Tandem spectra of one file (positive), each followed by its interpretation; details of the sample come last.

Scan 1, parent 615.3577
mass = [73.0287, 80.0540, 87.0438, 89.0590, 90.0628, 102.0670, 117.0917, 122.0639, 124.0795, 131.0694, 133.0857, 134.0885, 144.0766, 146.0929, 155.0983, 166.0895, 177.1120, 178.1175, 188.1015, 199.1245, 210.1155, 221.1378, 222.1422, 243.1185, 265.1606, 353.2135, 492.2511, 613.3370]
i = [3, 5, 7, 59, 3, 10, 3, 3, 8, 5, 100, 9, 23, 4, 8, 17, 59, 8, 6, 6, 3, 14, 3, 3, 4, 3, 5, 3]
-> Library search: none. Formula: undetermined. Small ions: 89.0590 C4H9O2+, 87.0438 C4H7O2+. Often a marker: 89.0590 (polyethylene glycol unit); isomers are possible. Retention 246 s.

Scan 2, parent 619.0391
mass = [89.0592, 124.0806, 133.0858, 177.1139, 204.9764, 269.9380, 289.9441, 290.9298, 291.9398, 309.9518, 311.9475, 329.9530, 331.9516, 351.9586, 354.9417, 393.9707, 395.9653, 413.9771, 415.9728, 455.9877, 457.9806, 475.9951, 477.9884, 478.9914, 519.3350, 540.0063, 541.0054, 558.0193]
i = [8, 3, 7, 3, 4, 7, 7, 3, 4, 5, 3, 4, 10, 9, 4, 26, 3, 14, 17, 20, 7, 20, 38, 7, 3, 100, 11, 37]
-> Likely inorganic or metal-containing ion. Retention 300 s.

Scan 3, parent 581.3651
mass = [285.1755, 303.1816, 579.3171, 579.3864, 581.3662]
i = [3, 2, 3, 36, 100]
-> Composition C30H54NaO9+; not identified further. This ion alone may not settle the call. Retention 450 s.

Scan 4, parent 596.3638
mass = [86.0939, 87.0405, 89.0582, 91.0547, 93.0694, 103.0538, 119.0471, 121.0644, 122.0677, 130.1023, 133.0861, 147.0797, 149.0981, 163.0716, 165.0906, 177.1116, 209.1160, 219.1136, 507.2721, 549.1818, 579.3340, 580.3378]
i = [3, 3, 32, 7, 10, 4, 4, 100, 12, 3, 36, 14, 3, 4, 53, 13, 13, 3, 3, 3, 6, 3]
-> Likely OCCOCCOCCOCCOCCOCCOCCOCCOCCOCCOCCOc1ccccc1 (C28H50O12, [M+NH4]+). Class: Phenol ethers. Retention 270 s.
Candidates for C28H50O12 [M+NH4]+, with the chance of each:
OCCOCCOCCOCCOCCOCCOCCOCCOCCOCCOCCOc1ccccc1: 0.76
something else: 0.24
Annotated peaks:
579.3340 C28H51O12+ loss of NH3
209.1160 C12H17O3+ from *CCOCCOCCOc1ccccc1
177.1116 C8H17O4+ from *CCOCCOCCOCCO
165.0906 C10H13O2+ from *CCOCCOc1ccccc1
147.0797 C10H11O+
121.0644 C8H9O+ from *CCOc1ccccc1
93.0694 C7H9+
91.0547 C7H7+
89.0582 C4H9O2+ from *CCOCCO

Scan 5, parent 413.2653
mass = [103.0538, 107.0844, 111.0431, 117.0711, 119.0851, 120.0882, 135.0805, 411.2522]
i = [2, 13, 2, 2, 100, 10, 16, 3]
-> [M+Na]+ of C24H38O4; a weak lead is 7alpha-hydroxy-3-oxo-5beta-cholan-24-oate, CC(CCC(=O)O)C1CCC2C3C(O)CC4CC(=O)CCC4(C)C3CCC12C or something close to it. Retention 339 s.
Candidates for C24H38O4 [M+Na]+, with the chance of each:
7alpha-hydroxy-3-oxo-5beta-cholan-24-oate, CC(CCC(=O)O)C1CCC2C3C(O)CC4CC(=O)CCC4(C)C3CCC12C: 0.26
CC(CCC(=O)O)C1CCC2C3CC(=O)C4CC(O)CCC4(C)C3CCC12C: 0.17
Apocholic acid, CC(CCC(=O)O)C1CCC2=C3CCC4CC(O)CCC4(C)C3CC(O)C21C: 0.13
3beta-Hydroxy-11-oxo-5beta-cholan-24-oic Acid, CC(CCC(=O)O)C1CCC2C3CCC4CC(O)CCC4(C)C3C(=O)CC12C: 0.07
something else: 0.37
Annotated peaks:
135.0805 C9H11O+
119.0851 C9H11+
107.0844 C8H11+

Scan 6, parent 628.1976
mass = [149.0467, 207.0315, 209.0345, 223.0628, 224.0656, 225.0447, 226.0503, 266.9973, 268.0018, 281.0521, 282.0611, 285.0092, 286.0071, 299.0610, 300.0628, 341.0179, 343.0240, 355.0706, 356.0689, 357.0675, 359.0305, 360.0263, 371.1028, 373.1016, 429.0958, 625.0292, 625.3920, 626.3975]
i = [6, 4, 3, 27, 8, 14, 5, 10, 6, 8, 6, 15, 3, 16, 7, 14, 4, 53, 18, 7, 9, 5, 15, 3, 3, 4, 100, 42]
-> Likely siloxane background ion. A better scan would help confirm this. Retention 529 s.

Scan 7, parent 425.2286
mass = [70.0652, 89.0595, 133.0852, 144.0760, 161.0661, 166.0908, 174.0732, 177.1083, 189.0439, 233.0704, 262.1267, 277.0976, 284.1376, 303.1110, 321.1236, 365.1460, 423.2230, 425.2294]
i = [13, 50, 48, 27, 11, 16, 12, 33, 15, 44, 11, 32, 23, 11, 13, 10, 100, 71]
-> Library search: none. Formula: undetermined. Small ions: 89.0595 C4H9O2+, 70.0652 C4H8N+. Often a marker: 89.0595 (polyethylene glycol unit); isomers are possible. Retention 246 s.

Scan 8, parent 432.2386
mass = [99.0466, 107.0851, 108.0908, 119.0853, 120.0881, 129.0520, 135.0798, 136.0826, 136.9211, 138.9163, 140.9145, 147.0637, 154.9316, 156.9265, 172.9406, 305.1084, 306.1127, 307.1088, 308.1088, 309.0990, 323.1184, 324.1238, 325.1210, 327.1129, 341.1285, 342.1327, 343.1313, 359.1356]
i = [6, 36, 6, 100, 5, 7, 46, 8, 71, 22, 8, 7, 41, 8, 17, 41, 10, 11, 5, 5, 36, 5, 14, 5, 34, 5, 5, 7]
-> Ion formula probably C24H34NO6+. Much of the strong signal is not assigned to this ion. Retention 341 s.

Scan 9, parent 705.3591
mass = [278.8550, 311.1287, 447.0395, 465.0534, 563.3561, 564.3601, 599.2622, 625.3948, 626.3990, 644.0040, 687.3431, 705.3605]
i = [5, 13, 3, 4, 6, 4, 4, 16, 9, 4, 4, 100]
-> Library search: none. Candidate ion formulas, none certain: C32H59NaO13P+ (70% of fragment height). Mass differences fit H2O to 687.3431. Retention 360 s.

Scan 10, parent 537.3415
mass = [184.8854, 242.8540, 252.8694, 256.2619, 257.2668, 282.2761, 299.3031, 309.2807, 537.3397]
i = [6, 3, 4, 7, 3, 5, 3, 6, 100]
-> Composition C28H50NaO8+; not identified further. This ion alone may not settle the call. Retention 532 s.

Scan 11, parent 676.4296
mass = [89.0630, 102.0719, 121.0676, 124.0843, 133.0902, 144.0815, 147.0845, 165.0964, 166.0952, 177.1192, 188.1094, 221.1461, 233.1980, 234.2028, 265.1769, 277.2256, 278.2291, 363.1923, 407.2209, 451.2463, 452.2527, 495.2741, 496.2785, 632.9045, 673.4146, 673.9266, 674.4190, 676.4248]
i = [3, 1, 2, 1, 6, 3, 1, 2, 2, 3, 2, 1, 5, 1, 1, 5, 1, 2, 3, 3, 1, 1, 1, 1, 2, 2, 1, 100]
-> Ion formula probably C40H58N3O6+. This ion alone may not settle the call. Retention 390 s.

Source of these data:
Sample origin: Homo sapiens
MS platform: maXis
Study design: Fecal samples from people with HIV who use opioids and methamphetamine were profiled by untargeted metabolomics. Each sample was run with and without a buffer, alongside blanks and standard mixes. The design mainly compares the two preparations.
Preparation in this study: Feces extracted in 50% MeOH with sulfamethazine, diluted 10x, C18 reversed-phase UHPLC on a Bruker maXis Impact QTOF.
Sample: clinical group: HIV infection with opioid and methamphetamine addiction; treatment: no buffer; extract: 50% methanol; method: C18 RP-UHPLC, Bruker maXis Impact; material: feces
Data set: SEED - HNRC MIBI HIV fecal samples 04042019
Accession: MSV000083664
